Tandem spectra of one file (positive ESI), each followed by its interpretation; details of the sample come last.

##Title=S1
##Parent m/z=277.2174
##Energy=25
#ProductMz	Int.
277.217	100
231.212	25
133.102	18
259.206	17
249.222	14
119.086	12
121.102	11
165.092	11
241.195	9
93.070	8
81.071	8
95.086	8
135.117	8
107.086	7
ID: Precursor loses CH2O2 to 231.212. Small ions: 133.102 C10H13+, 119.086 C9H11+, 95.086 C7H11+, 93.070 C7H9+, 81.071 C6H9+. It comes off at 582 s.

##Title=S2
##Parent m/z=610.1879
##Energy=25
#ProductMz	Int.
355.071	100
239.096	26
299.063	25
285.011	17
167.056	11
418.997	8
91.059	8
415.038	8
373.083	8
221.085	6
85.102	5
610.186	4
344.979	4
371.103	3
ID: Reads as siloxane background ion. It comes off at 585 s.

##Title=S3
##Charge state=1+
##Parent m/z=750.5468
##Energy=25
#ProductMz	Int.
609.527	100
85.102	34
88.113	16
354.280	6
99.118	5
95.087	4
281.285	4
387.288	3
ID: Ion formula C43H77NO7P+; adduct and structure open. It comes off at 586 s.

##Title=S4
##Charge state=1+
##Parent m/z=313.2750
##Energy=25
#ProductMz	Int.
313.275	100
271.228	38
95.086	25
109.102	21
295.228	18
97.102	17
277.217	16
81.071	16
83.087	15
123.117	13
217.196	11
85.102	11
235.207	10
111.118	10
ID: Ion formula C19H37O3+; adduct and structure open. Possibly formed in the source. It comes off at 582 s.

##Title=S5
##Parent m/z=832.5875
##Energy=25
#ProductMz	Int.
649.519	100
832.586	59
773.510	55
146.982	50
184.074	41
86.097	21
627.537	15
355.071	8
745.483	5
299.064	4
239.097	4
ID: Ion formula C46H84NNaO8P+; adduct and structure open. It comes off at 585 s.

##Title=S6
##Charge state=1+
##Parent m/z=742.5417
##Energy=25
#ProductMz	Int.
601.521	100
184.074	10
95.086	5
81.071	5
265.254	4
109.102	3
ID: Ion formula C41H77NO8P+; adduct and structure open. It comes off at 584 s.

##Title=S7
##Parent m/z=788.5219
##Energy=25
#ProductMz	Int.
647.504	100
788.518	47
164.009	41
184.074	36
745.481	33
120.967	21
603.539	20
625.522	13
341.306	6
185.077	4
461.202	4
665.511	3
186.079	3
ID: Precursor loses C2H8NO4P to 647.504. Ion formula probably C43H76NNaO8P+. It comes off at 584 s.

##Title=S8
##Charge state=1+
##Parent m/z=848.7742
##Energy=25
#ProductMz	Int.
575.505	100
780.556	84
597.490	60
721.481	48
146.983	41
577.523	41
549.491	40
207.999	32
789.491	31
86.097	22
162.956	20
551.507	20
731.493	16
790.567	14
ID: Fragment formulas: 577.523 C37H69O4+, 551.507 C35H67O4+, 549.491 C35H65O4+. Ion formula probably C53H102NO6+. It comes off at 585 s.

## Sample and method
Species: Mus musculus
Mass spectrometer: Thermo Q Exactive Plus Orbitrap
Material: liver
Treatment: normal diet
Time: 16 weeks
Genotype: wild type
Method: positive mode, reversed phase C18
Sample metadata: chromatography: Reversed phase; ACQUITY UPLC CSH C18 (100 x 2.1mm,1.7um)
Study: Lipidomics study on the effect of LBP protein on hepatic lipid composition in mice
